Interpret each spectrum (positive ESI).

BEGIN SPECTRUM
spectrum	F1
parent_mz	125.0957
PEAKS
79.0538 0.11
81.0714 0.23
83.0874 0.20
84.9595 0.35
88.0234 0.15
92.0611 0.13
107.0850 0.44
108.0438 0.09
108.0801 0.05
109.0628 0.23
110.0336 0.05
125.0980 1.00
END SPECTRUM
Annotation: Precursor loses H2O to 107.0850, C2H6O to 79.0538. By mass alone: 107.0850 C8H11+, 79.0538 C6H7+. Formula: undetermined. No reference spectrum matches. It comes off at 175 s.

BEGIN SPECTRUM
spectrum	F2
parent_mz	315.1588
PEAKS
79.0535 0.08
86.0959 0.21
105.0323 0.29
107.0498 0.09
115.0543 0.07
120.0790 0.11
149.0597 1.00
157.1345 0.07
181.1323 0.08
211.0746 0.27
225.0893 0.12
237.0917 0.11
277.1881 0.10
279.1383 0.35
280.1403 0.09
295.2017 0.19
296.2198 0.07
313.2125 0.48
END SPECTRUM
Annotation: By mass alone: 115.0543 C9H7+, 86.0959 C5H12N+. Formula: undetermined. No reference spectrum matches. It comes off at 171 s.

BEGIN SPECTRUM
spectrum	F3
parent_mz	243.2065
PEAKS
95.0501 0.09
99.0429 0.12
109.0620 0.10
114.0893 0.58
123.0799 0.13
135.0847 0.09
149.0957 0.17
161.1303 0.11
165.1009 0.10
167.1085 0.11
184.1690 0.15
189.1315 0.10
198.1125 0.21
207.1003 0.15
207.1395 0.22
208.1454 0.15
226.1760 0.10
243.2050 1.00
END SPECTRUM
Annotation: Tentative composition C13H27N2O2+. A better scan would help confirm this. Some main peaks are unassigned, so the spectrum may be mixed. It comes off at 169 s.

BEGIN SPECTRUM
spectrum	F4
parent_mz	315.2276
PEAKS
84.0804 0.25 = C5H10N+
86.0943 0.09
98.0960 0.52 = C6H12N+
105.0335 0.28 = C7H5O+
106.0386 0.06
120.0800 0.17 = C8H10N+
126.0924 0.08
142.0877 0.07
149.0598 0.80 = C9H9O2+
150.0665 0.08
157.1332 0.08 = C8H17N2O+
201.1236 1.00 = C9H17N2O3+
202.1276 0.06
211.0788 0.07
269.2249 0.12
295.2020 0.06
313.2117 0.15
315.2260 0.30 = C16H31N2O4+ precursor
END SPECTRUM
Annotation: Tentative composition C16H31N2O4+. Confidence 0.77. It comes off at 172 s.

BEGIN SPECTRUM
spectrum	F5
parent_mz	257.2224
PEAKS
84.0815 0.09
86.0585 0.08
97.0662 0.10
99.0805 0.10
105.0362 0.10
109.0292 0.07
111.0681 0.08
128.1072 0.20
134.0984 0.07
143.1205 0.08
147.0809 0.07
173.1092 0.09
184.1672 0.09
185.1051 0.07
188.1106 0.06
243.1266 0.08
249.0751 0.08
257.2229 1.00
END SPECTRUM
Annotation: Tentative composition C14H29N2O2+. A better scan would help confirm this. It comes off at 172 s.

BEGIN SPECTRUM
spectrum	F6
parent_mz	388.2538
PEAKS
86.0955 0.08
87.0425 0.09
89.0587 0.85 = C4H9O2+ from *CCOCCO
90.0625 0.06
114.0904 0.07
120.0811 0.05
133.0853 1.00 = C6H13O3+ from *CCOCCOCCO
134.0869 0.07
177.1118 0.56 = C8H17O4+ from *CCOCCOCCOCCO
216.1231 0.07
221.1362 0.11
254.1466 0.07
265.1597 0.05
283.1761 0.08
327.1940 0.06
371.2267 0.72 = C16H35O9+
372.2282 0.08
386.2310 0.20
END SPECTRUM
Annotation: Likely Octaethylene glycol, OCCOCCOCCOCCOCCOCCOCCOCCO (C16H34O9, [M+NH4]+). Likely class: Organooxygen compounds. Confidence 0.88. It comes off at 165 s.
Candidates for C16H34O9 [M+NH4]+, with the chance of each: Octaethylene glycol, OCCOCCOCCOCCOCCOCCOCCOCCO, p=88% | other, p=12%

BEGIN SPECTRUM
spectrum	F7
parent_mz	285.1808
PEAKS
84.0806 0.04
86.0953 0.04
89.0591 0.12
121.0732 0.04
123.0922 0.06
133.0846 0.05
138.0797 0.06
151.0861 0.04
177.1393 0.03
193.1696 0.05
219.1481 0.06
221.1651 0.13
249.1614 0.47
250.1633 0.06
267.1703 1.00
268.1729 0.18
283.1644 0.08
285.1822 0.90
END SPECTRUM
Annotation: Precursor loses H2O to 267.1703, CH2O2 + H2O to 221.1651. By mass alone: 89.0591 C4H9O2+. Formula: undetermined. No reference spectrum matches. It comes off at 161 s.

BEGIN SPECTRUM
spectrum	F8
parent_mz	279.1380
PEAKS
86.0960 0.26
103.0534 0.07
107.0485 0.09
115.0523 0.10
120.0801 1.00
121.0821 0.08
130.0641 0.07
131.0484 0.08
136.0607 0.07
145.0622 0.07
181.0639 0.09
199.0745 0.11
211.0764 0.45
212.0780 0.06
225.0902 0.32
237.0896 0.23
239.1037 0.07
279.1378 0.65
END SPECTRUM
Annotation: Precursor loses C3H6 to 237.0896. By mass alone: 131.0484 C9H7O+, 120.0801 C8H10N+, 107.0485 C7H7O+, 86.0960 C5H12N+. Formula: undetermined. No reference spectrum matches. It comes off at 169 s.

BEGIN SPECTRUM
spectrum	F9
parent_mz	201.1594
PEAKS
81.0703 0.07 = C6H9+
86.0959 0.42 = C5H12N+
103.1225 0.06 = C5H15N2+
113.1086 0.07
114.0923 0.19
125.0569 0.06
128.1057 0.29 = C7H14NO+
131.1191 0.41
142.1231 0.28 = C8H16NO+
145.1330 0.61 = C7H17N2O+
146.1371 0.08
154.0892 0.15
159.1471 0.27
166.1266 0.07
183.1032 0.10
183.1501 0.12
184.1328 0.26 = C10H18NO2+
201.1597 1.00 = C10H21N2O2+ precursor
END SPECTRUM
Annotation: C10H21N2O2+; most likely C10H20N2O2 as [M+H]+. No structure assigned. Confidence 0.84. It comes off at 161 s.

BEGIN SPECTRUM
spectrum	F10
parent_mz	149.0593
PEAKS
75.0082 0.03
77.0426 0.06
85.0286 0.02 = C4H5O2+
88.0236 0.02
96.0071 0.03
97.9927 0.03
105.0328 0.40 = C7H5O+
105.0700 0.04 = C8H9+
115.0267 0.03
117.0621 0.02
121.0669 0.05
130.0265 0.03
131.1063 0.02
134.0405 0.03
134.0938 0.02
140.9827 0.02
142.9999 0.02
149.0596 1.00 = C9H9O2+ precursor
END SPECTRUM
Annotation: Tentative composition C9H9O2+. Confidence 0.73. It comes off at 174 s.

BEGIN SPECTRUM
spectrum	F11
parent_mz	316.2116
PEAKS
81.0344 0.04
84.0788 0.06
86.0965 0.04 = C5H12N+
102.0907 0.25 = C5H12NO+
105.0334 0.27 = C7H5O+
115.0392 0.07 = C5H7O3+
123.1168 0.05 = C9H15+
149.0598 1.00 = C9H9O2+
150.0615 0.12
184.1003 0.04
194.0573 0.10
197.0813 0.11
209.0780 0.05
227.0918 0.04
244.1591 0.04
263.0936 0.04
314.1839 0.06
316.2113 0.21 = C16H30NO5+ precursor
END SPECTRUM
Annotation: The ion is C16H30NO5+. A better scan would help confirm this. Confidence 0.92. It comes off at 164 s.

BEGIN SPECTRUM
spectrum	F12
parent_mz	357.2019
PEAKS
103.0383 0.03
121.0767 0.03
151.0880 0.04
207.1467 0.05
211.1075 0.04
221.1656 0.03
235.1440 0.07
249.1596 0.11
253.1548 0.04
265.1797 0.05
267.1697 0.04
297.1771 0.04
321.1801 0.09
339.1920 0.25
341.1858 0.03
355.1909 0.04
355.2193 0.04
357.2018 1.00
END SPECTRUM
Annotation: C17H29N2O6+; most likely C17H28N2O6 as [M+H]+. No structure assigned. It comes off at 163 s.

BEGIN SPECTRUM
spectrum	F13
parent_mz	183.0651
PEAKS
81.0670 0.09
85.0669 0.09
95.0482 0.55 = C6H7O+
97.0257 0.10
105.0684 0.10
113.9655 0.09
123.0441 1.00 = C7H7O2+
123.0858 0.09
125.0219 0.14
125.0567 0.10
140.0467 0.40 = C7H8O3+•
153.0582 0.16
154.0634 0.16
155.0697 0.59 = C8H11O3+
156.0793 0.10
161.1567 0.12
165.0991 0.09
183.0687 0.34
END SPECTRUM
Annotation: [M+H]+ of C9H10O4; best candidate, uncertain: Syringaldehyde, COc1cc(C=O)cc(OC)c1O. Confidence 0.58. It comes off at 175 s.
Candidates for C9H10O4 [M+H]+, with the chance of each: Syringaldehyde, COc1cc(C=O)cc(OC)c1O, p=58% | 2-hydroxy-4,6-dimethoxybenzaldehyde, COc1cc(O)c(C=O)c(OC)c1, p=6% | 2-hydroxy-3,4-dimethoxybenzaldehyde, COc1ccc(C=O)c(O)c1OC, p=3% | other, p=33%

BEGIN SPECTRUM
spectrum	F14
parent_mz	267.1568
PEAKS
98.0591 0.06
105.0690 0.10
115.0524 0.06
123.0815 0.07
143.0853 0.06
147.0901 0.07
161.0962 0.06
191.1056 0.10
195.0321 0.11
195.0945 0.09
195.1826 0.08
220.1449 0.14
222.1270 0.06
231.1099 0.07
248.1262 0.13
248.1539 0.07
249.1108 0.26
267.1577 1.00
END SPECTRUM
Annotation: Formula: undetermined. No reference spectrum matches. It comes off at 173 s.

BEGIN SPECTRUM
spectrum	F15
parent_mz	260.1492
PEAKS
86.0948 0.04
95.0467 0.06
99.0794 0.06 = C6H11O+
100.0388 0.28 = C4H6NO2+
116.0700 0.04 = C5H10NO2+
118.0491 0.06 = C4H8NO3+
123.0789 0.03
139.0718 0.04
146.0447 1.00 = C5H8NO4+
161.0916 0.03
164.1116 0.04
181.1236 0.04
214.1430 0.15 = C11H20NO3+
215.1192 0.04
216.1199 0.08
217.1686 0.05
223.1223 0.04
244.1567 0.04
END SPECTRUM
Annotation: C12H22NO5+; most likely C12H21NO5 as [M+H]+. No structure assigned. A better scan would help confirm this. Confidence 0.76. It comes off at 168 s.

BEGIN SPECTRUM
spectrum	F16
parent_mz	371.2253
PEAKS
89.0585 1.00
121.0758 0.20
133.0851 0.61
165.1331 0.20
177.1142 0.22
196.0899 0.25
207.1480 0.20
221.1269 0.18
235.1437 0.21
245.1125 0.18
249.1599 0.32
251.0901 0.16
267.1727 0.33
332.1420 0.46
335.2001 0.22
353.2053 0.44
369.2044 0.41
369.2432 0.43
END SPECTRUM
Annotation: By mass alone: 133.0851 C6H13O3+, 121.0758 C7H9N2+. Formula: undetermined. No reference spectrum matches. It comes off at 166 s.

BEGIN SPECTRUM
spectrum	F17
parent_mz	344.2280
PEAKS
89.0591 0.40 = C4H9O2+ from *CCOCCO
105.0323 0.10 = C7H5O+
110.0344 0.04
111.0432 0.04
125.0589 0.20 = C7H9O2+
127.0410 0.04
133.0855 0.40 = C6H13O3+ from *CCOCCOCCO
134.0883 0.07
139.0373 0.04
153.0545 0.33 = C8H9O3+
154.0619 0.19 = C8H10O3+•
163.0757 0.11 = C10H11O2+
170.0563 0.09
177.1104 0.16
185.0807 1.00 = C9H13O4+
211.0768 0.05
221.1413 0.04
327.2009 0.33 = C14H31O8+
END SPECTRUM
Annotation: Likely heptaethylene glycol, OCCOCCOCCOCCOCCOCCOCCO (C14H30O8, [M+NH4]+). Confidence 0.87. It comes off at 163 s.
Candidates for C14H30O8 [M+NH4]+, with the chance of each: heptaethylene glycol, OCCOCCOCCOCCOCCOCCOCCO, p=87% | other, p=13%

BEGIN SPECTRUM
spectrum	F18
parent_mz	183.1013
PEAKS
93.0687 0.25 = C7H9+
95.0848 0.24 = C7H11+
97.0641 0.27 = C6H9O+
99.0432 0.19 = C5H7O2+
110.0351 0.11 = C6H6O2+•
113.9629 0.13
123.0794 0.25 = C8H11O+
125.0594 1.00 = C7H9O2+
137.0976 0.26
141.0876 0.08
147.0797 0.12 = C10H11O+
153.0557 0.18
154.0609 0.12
155.1081 0.28
159.9695 0.09
165.0913 0.74 = C10H13O2+
166.0909 0.12
183.0998 0.99 = C10H15O3+ precursor
END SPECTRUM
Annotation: C10H15O3+; most likely C10H14O3 as [M+H]+. No structure assigned. A better scan would help confirm this. Confidence 0.84. It comes off at 164 s.

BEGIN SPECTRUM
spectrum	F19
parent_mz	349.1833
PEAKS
110.0346 0.04
125.0592 0.16 = C7H9O2+
139.0379 0.06 = C7H7O3+
153.0542 0.32 = C8H9O3+
154.0608 0.14
185.0808 0.93 = C9H13O4+
186.0842 0.13
349.1837 1.00 = C14H30NaO8+ precursor
END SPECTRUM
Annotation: Likely heptaethylene glycol, OCCOCCOCCOCCOCCOCCOCCO (C14H30O8, [M+Na]+). Likely class: Organooxygen compounds. Another ion of the same compound would help confirm this. Confidence 0.83. It comes off at 163 s.

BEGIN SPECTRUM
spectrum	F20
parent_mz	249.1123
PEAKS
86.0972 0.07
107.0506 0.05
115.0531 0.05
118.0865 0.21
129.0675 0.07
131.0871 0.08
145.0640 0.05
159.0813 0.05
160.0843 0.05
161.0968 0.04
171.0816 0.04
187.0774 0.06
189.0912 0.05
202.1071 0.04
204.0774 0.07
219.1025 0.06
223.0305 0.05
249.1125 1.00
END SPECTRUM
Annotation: Precursor loses C2H4O2 to 189.0912. By mass alone: 145.0640 C10H9O+. Formula: undetermined. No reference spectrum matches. It comes off at 171 s.

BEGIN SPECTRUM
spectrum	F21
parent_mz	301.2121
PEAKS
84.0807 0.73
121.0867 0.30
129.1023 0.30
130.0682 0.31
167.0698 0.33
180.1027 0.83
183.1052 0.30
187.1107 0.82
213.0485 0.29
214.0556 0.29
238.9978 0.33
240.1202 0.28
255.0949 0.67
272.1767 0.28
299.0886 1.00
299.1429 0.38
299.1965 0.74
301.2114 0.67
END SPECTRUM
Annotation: Tentative composition C15H29N2O4+. A better scan would help confirm this. It comes off at 171 s.

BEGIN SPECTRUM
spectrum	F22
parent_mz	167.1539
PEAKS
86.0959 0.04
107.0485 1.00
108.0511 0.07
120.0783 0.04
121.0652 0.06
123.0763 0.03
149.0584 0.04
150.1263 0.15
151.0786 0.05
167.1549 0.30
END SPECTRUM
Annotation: Tentative composition C10H19N2+. A better scan would help confirm this. Some main peaks are unassigned, so the spectrum may be mixed. It comes off at 170 s.

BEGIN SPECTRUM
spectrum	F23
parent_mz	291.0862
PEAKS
84.0827 0.04
91.0513 0.05
95.0480 0.04 = C6H7O+
111.0421 0.05
114.0909 0.04
123.0431 0.57 = C7H7O2+
124.0490 0.06
130.0847 0.04
139.0388 1.00 = C7H7O3+
140.0422 0.11
147.0437 0.21 = C9H7O2+
165.0552 0.13
181.0465 0.05
189.0532 0.04 = C11H9O3+
207.0669 0.05
249.0751 0.05 = C13H13O5+
273.0808 0.04
291.0876 0.06 = C15H15O6+ precursor
END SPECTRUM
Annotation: [M+H]+ of C15H14O6; best candidate, uncertain: epicatechin, Oc1cc(O)c2c(c1)OC(c1ccc(O)c(O)c1)C(O)C2. A better scan would help confirm this. Confidence 0.53. It comes off at 162 s.
Candidates for C15H14O6 [M+H]+, with the chance of each: epicatechin, Oc1cc(O)c2c(c1)OC(c1ccc(O)c(O)c1)C(O)C2, p=53% | other, p=47%

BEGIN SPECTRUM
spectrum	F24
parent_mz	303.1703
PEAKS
86.0946 0.04
120.0805 0.14 = C8H10N+
121.0879 0.10
124.0753 0.24 = C7H10NO+
132.0789 0.05
134.0954 0.03
138.0914 0.08 = C8H12NO+
159.0934 0.04
180.1016 1.00 = C10H14NO2+
181.1049 0.09
285.1226 0.04
303.1732 0.03
END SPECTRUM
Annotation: Tentative composition C17H23N2O3+. Confidence 0.53. It comes off at 167 s.

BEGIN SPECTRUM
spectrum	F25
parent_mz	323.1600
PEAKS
124.0752 0.32 = C7H10NO+
136.0748 0.48 = C8H10NO+
137.0774 0.04
158.0582 0.03
164.0709 0.74 = C9H10NO2+
165.0737 0.04
182.0814 1.00 = C9H12NO3+
183.0840 0.08
END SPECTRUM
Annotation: Tentative composition C16H23N2O5+. Confidence 0.51. It comes off at 172 s.

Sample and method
Source: Homo sapiens
MS platform: maXis
Preparation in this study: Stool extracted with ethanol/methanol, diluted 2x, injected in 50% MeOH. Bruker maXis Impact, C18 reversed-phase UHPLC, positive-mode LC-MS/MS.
Run details: treatment: antibiotic use within <6 months; material: stool; extract: 90% EtOH; clinical group: vaginal birth
Dataset: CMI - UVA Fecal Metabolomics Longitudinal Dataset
